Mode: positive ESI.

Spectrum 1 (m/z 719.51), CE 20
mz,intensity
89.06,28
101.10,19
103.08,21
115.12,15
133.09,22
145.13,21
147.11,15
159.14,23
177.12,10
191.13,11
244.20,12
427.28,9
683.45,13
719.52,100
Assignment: Likely multiply charged ion. This ion alone may not settle the call. The spectrum may be mixed. Elutes at 1.9 min.

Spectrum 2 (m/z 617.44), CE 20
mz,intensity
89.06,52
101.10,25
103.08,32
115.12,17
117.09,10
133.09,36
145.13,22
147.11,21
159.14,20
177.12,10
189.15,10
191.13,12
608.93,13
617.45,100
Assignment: Likely multiply charged ion. This ion alone may not settle the call. The spectrum may be mixed. Elutes at 1.9 min.

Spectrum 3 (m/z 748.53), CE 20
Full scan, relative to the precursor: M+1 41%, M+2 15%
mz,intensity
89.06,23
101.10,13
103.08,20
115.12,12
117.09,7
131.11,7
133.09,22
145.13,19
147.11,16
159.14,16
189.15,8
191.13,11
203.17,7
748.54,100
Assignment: Likely multiply charged ion. This ion alone may not settle the call. Elutes at 1.9 min.

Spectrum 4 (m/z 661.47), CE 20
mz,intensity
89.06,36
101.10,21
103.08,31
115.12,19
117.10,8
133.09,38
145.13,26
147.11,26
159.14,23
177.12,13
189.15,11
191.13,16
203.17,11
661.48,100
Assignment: Likely multiply charged ion. This ion alone may not settle the call. The spectrum may be mixed. Elutes at 2.0 min.

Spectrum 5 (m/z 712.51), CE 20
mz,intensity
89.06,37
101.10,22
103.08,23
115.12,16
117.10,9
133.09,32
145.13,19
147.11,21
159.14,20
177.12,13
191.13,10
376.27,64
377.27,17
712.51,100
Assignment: Likely multiply charged ion. This ion alone may not settle the call. The spectrum may be mixed. Elutes at 2.0 min.

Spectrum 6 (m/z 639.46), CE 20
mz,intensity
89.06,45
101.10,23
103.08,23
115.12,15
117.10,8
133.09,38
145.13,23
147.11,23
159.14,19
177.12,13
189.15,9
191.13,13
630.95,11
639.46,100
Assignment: Likely multiply charged ion. This ion alone may not settle the call. The spectrum may be mixed. Elutes at 2.0 min.

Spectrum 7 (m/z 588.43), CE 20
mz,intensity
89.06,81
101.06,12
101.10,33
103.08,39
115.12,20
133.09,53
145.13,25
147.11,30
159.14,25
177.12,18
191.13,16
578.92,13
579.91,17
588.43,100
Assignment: Likely multiply charged ion. This ion alone may not settle the call. The spectrum may be mixed. Elutes at 2.0 min.

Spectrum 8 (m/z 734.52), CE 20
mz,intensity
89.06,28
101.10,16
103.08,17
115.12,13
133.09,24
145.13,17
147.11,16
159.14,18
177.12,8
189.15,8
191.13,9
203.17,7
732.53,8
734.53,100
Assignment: Likely multiply charged ion. This ion alone may not settle the call. The spectrum may be mixed. Elutes at 2.0 min.

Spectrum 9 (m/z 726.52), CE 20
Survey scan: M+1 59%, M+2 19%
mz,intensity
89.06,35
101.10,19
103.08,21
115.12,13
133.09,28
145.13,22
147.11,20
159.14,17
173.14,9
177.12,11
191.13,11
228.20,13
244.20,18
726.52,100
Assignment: Likely multiply charged ion. This ion alone may not settle the call. Elutes at 2.0 min.

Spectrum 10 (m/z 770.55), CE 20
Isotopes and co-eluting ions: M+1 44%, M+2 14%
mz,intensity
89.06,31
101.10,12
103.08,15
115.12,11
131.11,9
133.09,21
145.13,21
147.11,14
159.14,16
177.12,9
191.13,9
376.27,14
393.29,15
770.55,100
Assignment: Likely multiply charged ion. This ion alone may not settle the call. Elutes at 2.0 min.

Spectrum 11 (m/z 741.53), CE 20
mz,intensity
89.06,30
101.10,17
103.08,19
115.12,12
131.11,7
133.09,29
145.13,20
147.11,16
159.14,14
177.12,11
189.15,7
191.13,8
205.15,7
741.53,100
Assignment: Likely multiply charged ion. This ion alone may not settle the call. The spectrum may be mixed. Elutes at 2.0 min.

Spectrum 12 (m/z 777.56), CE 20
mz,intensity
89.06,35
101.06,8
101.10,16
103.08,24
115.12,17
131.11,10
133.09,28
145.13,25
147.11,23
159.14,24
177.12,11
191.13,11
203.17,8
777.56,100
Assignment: Likely multiply charged ion. This ion alone may not settle the call. The spectrum may be mixed. Elutes at 2.0 min.

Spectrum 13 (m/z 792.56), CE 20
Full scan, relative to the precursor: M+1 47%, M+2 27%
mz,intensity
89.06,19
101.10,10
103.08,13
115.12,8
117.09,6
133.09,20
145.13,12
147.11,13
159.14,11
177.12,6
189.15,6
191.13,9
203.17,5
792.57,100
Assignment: Likely multiply charged ion. This ion alone may not settle the call. Elutes at 2.0 min.

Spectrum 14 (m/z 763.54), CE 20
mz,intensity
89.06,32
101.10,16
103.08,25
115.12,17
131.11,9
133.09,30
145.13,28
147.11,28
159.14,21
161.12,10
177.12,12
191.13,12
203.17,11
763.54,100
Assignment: Likely multiply charged ion. This ion alone may not settle the call. The spectrum may be mixed. Elutes at 2.0 min.

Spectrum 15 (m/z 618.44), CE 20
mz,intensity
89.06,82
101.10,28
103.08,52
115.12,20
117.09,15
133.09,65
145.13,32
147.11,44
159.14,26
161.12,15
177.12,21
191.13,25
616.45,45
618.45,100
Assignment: Ion formula probably C29H64NO12+. This spectrum alone may not be enough to confirm it. The spectrum may be mixed. Elutes at 2.0 min.

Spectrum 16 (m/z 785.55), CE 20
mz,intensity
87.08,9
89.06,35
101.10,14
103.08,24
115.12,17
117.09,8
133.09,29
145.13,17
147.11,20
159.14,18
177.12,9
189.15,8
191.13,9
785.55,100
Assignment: Likely multiply charged ion. This ion alone may not settle the call. The spectrum may be mixed. Elutes at 2.0 min.

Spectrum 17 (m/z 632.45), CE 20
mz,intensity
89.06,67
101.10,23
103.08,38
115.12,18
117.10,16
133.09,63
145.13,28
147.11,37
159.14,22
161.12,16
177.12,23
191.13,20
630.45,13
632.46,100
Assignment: Likely multiply charged ion. This ion alone may not settle the call. The spectrum may be mixed. Elutes at 2.0 min.

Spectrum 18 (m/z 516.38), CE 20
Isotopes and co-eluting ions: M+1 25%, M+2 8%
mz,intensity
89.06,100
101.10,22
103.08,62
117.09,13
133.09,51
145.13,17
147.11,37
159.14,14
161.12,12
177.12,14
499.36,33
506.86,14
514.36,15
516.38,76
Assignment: Ion formula probably C24H54NO10+. This spectrum alone may not be enough to confirm it. Elutes at 2.1 min.

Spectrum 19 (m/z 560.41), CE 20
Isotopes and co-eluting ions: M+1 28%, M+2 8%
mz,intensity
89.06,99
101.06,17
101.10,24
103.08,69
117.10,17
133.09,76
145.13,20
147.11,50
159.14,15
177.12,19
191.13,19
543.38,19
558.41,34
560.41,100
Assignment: Composition C26H58NO11+; not identified further. A better scan would help confirm this. Elutes at 2.1 min.

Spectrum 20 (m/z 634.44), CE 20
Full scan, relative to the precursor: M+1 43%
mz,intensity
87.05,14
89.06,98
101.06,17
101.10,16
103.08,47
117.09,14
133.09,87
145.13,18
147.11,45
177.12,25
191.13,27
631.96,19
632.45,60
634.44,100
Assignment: Composition C29H64NO13+; not identified further. A better scan would help confirm this. Elutes at 2.1 min.

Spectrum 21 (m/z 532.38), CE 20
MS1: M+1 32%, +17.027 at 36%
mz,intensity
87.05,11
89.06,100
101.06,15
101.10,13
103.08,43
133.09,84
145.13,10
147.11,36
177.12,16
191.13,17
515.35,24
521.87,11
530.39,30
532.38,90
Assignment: Ion formula probably C28H51N3NaO5+. This spectrum alone may not be enough to confirm it. Elutes at 2.1 min.

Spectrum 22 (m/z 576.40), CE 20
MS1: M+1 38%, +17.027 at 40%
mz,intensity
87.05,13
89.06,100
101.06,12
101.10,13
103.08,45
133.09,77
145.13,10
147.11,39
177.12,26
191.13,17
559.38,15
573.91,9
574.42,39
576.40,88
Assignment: Ion formula probably C26H58NO12+. A better scan would help confirm this. Elutes at 2.2 min.

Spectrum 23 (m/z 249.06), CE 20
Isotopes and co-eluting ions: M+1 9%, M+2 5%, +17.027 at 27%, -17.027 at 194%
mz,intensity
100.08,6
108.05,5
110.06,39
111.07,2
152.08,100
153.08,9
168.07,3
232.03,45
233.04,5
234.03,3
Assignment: Ion formula probably C8H10N4NaO4+. This ion alone may not settle the call. Elutes at 3.9 min.

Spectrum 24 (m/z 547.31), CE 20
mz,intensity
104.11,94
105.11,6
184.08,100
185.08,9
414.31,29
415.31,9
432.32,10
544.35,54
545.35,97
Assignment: Ion formula probably C26H47N2O8S+. A better scan would help confirm this. The spectrum may be mixed. Elutes at 5.0 min.

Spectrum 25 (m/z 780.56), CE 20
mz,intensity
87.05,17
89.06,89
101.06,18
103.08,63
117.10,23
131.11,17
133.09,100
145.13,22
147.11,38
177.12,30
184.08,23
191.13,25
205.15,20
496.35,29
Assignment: Ion formula probably C44H79NO8P+. A better scan would help confirm this. The spectrum may be mixed. Elutes at 5.1 min.

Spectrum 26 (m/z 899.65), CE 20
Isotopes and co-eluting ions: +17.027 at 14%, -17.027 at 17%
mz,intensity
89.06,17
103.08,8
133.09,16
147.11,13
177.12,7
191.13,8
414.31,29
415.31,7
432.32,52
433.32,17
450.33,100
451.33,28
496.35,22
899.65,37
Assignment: Composition C52H87N2O10+; not identified further. A better scan would help confirm this. Elutes at 5.3 min.

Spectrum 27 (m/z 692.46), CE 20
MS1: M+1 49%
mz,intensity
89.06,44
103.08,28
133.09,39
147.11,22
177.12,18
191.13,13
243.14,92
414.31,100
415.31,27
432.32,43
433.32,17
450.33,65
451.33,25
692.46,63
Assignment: Ion formula probably C35H66NO12+. This spectrum alone may not be enough to confirm it. Elutes at 5.4 min.

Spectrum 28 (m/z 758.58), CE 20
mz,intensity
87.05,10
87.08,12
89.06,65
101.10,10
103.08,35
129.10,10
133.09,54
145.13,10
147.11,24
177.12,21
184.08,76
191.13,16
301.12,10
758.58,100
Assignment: Ion formula probably C42H81NO8P+. A better scan would help confirm this. The spectrum may be mixed. Elutes at 5.5 min.

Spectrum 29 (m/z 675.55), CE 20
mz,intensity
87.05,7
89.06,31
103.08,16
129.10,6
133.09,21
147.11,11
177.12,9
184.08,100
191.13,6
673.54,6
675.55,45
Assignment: Ion formula probably C37H76N2O6P+. The spectrum may be mixed. Elutes at 5.6 min.

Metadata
Species: Homo sapiens
MS platform: Bruker Impact II QqTOF
Method: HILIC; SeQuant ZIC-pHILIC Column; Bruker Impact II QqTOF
Material: serum
Clinical group: compensated NAFLD-related cirrhosis
Run details: chromatography: HILIC; SeQuant ZIC-pHILIC Column
Data set: Cirrhosis-related metabolomics study
